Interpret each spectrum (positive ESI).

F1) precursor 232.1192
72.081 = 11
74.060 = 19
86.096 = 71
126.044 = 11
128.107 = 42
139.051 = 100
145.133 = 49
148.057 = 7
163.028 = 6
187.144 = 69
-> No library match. Formula: undetermined. Low-mass fragments fit 145.133 C7H17N2O+, 128.107 C7H14NO+, 86.096 C5H12N+, 74.060 C3H8NO+, 72.081 C4H10N+. Often a marker: 86.096 (leucine or isoleucine immonium); isomers are possible. Eluted at 0.6 min.

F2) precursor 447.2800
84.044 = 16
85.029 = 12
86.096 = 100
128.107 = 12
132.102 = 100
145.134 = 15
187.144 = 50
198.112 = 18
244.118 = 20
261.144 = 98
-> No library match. Ranked ion formulas (unconfirmed): C20H39N4O7+ (100% of fragment height). Low-mass fragments fit 145.134 C7H17N2O+, 132.102 C6H14NO2+, 128.107 C7H14NO+, 86.096 C5H12N+, 85.029 C4H5O2+, 84.044 C4H6NO+. Often a marker: 86.096 (leucine or isoleucine immonium), 84.044 (glutamate or glutamine fragment); isomers are possible. Eluted at 0.6 min.

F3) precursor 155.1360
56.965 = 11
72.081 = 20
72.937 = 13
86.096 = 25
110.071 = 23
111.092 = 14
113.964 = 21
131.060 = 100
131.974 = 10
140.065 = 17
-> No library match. Formula: undetermined. Eluted at 0.6 min.

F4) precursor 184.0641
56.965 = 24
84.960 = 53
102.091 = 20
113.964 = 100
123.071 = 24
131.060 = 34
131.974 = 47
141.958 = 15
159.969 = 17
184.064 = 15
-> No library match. Formula: undetermined. Low-mass fragments fit 102.091 C5H12NO+. Eluted at 0.7 min.

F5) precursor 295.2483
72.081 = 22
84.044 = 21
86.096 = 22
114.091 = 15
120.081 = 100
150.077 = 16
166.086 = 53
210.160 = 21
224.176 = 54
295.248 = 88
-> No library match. Formula: undetermined. Low-mass fragments fit 120.081 C8H10N+, 114.091 C6H12NO+, 86.096 C5H12N+, 84.044 C4H6NO+, 72.081 C4H10N+. Often a marker: 120.081 (phenylalanine immonium), 86.096 (leucine or isoleucine immonium), 84.044 (glutamate or glutamine fragment); isomers are possible. Eluted at 0.9 min.

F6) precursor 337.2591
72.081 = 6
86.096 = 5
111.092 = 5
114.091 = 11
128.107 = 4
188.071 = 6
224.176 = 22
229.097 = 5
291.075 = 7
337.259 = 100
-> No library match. Formula: undetermined. Low-mass fragments fit 128.107 C7H14NO+, 114.091 C6H12NO+, 111.092 C6H11N2+, 86.096 C5H12N+, 72.081 C4H10N+. Often a marker: 86.096 (leucine or isoleucine immonium); isomers are possible. Eluted at 1.0 min.

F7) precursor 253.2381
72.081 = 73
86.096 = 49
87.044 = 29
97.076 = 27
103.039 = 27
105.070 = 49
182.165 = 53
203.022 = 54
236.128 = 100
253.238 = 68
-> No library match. Formula: undetermined. Low-mass fragments fit 97.076 C5H9N2+, 86.096 C5H12N+, 72.081 C4H10N+. Often a marker: 86.096 (leucine or isoleucine immonium); isomers are possible. Eluted at 1.0 min.

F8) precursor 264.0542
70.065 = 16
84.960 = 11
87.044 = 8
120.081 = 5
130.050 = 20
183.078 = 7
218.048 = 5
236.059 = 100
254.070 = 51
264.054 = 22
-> Likely metal adduct ion. Eluted at 1.4 min.

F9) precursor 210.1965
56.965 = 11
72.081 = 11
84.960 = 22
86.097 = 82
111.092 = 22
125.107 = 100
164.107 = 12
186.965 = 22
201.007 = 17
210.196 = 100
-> Tentative composition C12H24N3+. Eluted at 1.9 min.
Annotated peaks: m/z 210.196 C12H24N3+ (precursor); m/z 125.107 C7H13N2+ loss of C5H11N; m/z 111.092 C6H11N2+ loss of C6H13N; m/z 86.097 C5H12N+ loss of C7H12N2; m/z 72.081 C4H10N+ loss of C8H14N2

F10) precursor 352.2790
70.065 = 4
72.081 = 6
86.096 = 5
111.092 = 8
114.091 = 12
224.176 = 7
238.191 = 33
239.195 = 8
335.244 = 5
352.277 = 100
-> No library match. Formula: undetermined. Low-mass fragments fit 114.091 C6H12NO+, 111.092 C6H11N2+, 86.096 C5H12N+, 72.081 C4H10N+, 70.065 C4H8N+. Often a marker: 86.096 (leucine or isoleucine immonium); isomers are possible. Eluted at 2.0 min.

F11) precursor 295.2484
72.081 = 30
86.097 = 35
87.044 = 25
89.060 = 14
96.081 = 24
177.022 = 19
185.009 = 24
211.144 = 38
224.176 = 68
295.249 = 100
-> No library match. Formula: undetermined. Low-mass fragments fit 96.081 C6H10N+, 89.060 C4H9O2+, 87.044 C4H7O2+, 86.097 C5H12N+, 72.081 C4H10N+. Often a marker: 89.060 (polyethylene glycol unit), 86.097 (leucine or isoleucine immonium); isomers are possible. Eluted at 2.3 min.

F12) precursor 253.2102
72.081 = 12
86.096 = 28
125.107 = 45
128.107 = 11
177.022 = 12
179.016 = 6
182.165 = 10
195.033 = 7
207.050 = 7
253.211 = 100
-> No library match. Formula: undetermined. Eluted at 2.3 min.

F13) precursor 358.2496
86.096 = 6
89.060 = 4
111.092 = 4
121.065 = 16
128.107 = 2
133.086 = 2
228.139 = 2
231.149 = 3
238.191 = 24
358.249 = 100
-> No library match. Formula: undetermined. Low-mass fragments fit 128.107 C7H14NO+, 121.065 C8H9O+, 111.092 C6H11N2+, 89.060 C4H9O2+, 86.096 C5H12N+. Often a marker: 89.060 (polyethylene glycol unit), 86.096 (leucine or isoleucine immonium); isomers are possible. Eluted at 3.1 min.

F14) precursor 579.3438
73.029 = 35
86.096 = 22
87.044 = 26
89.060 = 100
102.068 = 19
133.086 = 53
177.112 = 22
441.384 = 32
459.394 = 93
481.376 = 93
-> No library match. Formula: undetermined. Low-mass fragments fit 89.060 C4H9O2+, 87.044 C4H7O2+, 86.096 C5H12N+, 73.029 C3H5O2+. Often a marker: 89.060 (polyethylene glycol unit), 86.096 (leucine or isoleucine immonium); isomers are possible. Eluted at 4.3 min.

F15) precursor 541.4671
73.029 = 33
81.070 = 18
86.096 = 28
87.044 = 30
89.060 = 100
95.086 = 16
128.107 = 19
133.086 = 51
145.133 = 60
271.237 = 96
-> The ion at 271.237 would be the monomer if this is a proton-bound dimer. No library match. Formula: undetermined. Low-mass fragments fit 145.133 C7H17N2O+, 128.107 C7H14NO+, 95.086 C7H11+, 89.060 C4H9O2+, 87.044 C4H7O2+, 86.096 C5H12N+, 81.070 C6H9+, 73.029 C3H5O2+. Often a marker: 89.060 (polyethylene glycol unit), 86.096 (leucine or isoleucine immonium); isomers are possible. Eluted at 4.4 min.

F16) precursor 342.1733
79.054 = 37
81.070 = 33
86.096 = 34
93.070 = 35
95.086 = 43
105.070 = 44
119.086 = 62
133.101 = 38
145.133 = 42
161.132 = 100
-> Ion C17H28NO4S+, likely [M+H]+ of C17H27NO4S; structure open. Eluted at 4.5 min.
Annotated peaks: m/z 161.132 C12H17+ loss of C5H11NO4S; m/z 119.086 C9H11+; m/z 105.070 C8H9+; m/z 95.086 C7H11+; m/z 93.070 C7H9+; m/z 86.096 C5H12N+; m/z 81.070 C6H9+; m/z 79.054 C6H7+

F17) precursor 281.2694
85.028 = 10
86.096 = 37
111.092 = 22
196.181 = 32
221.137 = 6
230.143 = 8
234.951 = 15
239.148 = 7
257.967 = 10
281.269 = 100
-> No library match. Ranked ion formulas (unconfirmed): C16H33N4+ (45% of fragment height). Low-mass fragments fit 111.092 C6H11N2+, 86.096 C5H12N+. Often a marker: 86.096 (leucine or isoleucine immonium); isomers are possible. Eluted at 4.8 min.

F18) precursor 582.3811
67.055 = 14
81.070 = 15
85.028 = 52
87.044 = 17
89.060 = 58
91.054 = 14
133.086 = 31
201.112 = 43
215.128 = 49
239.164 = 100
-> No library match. Formula: undetermined. Low-mass fragments fit 91.054 C7H7+, 89.060 C4H9O2+, 87.044 C4H7O2+, 85.028 C4H5O2+, 81.070 C6H9+, 67.055 C5H7+. Often a marker: 89.060 (polyethylene glycol unit); isomers are possible. Eluted at 4.8 min.

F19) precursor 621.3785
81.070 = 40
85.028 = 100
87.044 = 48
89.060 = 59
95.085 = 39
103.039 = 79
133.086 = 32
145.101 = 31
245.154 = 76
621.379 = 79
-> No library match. Formula: undetermined. Low-mass fragments fit 145.101 C11H13+, 103.039 C4H7O3+, 95.085 C7H11+, 89.060 C4H9O2+, 87.044 C4H7O2+, 85.028 C4H5O2+, 81.070 C6H9+. Often a marker: 89.060 (polyethylene glycol unit); isomers are possible. Eluted at 5.0 min.

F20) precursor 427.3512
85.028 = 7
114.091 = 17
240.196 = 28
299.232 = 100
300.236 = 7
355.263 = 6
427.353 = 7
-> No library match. Ranked ion formulas (unconfirmed): C24H47N2O4+ (84% of fragment height). Low-mass fragments fit 114.091 C6H12NO+, 85.028 C4H5O2+. Eluted at 5.0 min.

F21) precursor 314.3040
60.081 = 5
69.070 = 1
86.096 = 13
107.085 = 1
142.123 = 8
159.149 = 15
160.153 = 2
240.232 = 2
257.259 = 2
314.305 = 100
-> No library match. Formula: undetermined. Low-mass fragments fit 142.123 C8H16NO+, 107.085 C8H11+, 86.096 C5H12N+, 69.070 C5H9+, 60.081 C3H10N+. Often a marker: 86.096 (leucine or isoleucine immonium); isomers are possible. Eluted at 5.4 min.

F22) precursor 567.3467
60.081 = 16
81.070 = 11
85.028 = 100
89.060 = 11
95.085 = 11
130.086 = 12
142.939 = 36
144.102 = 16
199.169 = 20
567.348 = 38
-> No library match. Formula: undetermined. Low-mass fragments fit 144.102 C7H14NO2+, 130.086 C6H12NO2+, 95.085 C7H11+, 89.060 C4H9O2+, 85.028 C4H5O2+, 81.070 C6H9+, 60.081 C3H10N+. Often a marker: 85.028 (the acylcarnitine marker); isomers are possible. Eluted at 5.9 min.

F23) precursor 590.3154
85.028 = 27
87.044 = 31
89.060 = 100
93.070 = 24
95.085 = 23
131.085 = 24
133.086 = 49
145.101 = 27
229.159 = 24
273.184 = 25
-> Ion C28H48NO12+, likely [M+NH4]+ of C28H44O12; structure open. Eluted at 6.2 min.
Annotated peaks: m/z 273.184 C18H25O2+; m/z 229.159 C16H21O+; m/z 145.101 C11H13+; m/z 131.085 C10H11+; m/z 95.085 C7H11+; m/z 93.070 C7H9+; m/z 89.060 C4H9O2+; m/z 87.044 C4H7O2+; m/z 85.028 C4H5O2+

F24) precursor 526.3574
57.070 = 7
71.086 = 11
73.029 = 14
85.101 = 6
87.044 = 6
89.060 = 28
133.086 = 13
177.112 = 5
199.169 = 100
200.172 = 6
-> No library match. Ranked ion formulas (unconfirmed): C25H52NO10+ (90% of fragment height). The first would be C25H48O10 as [M+NH4]+. Under C25H52NO10+: fragments: 199.169 C12H23O2+, 177.112 C8H17O4+, 89.060 C4H9O2+, 87.044 C4H7O2+, 85.101 C6H13+, 73.029 C3H5O2+, 71.086 C5H11+, 57.070 C4H9+. Eluted at 6.4 min.

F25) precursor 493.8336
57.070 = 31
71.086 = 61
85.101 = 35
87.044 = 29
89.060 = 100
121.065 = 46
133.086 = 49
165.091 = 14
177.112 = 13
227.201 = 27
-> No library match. Formula: undetermined. Low-mass fragments fit 121.065 C8H9O+, 89.060 C4H9O2+, 87.044 C4H7O2+, 85.101 C6H13+, 71.086 C5H11+, 57.070 C4H9+. Often a marker: 89.060 (polyethylene glycol unit); isomers are possible. Eluted at 6.6 min.

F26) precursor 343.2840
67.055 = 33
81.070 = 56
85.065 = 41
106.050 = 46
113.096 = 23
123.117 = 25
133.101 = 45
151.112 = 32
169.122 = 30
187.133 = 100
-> Tentative composition C20H39O4+. Eluted at 6.8 min.
Annotated peaks: m/z 187.133 C10H19O3+ loss of C10H20O; m/z 169.122 C10H17O2+ loss of C10H22O2; m/z 151.112 C10H15O+ loss of C10H24O3; m/z 123.117 C9H15+; m/z 113.096 C7H13O+; m/z 85.065 C5H9O+; m/z 81.070 C6H9+; m/z 67.055 C5H7+

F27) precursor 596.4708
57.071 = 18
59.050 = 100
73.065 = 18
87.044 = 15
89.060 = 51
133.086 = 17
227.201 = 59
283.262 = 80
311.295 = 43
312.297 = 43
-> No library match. Formula: undetermined. Low-mass fragments fit 89.060 C4H9O2+, 87.044 C4H7O2+, 73.065 C4H9O+, 59.050 C3H7O+, 57.071 C4H9+. Often a marker: 89.060 (polyethylene glycol unit); isomers are possible. Eluted at 8.5 min.

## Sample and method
Organism or sample type: Homo sapiens
Instrument: Q Exactive
Study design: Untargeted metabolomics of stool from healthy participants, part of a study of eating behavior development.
Extract: ethanol-water (9:1)
Clinical group: healthy
Material: stool
Method: C18 RP-UHPLC, Q Exactive, positive mode
Data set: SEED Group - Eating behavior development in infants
Keywords: Metabolomics
MassIVE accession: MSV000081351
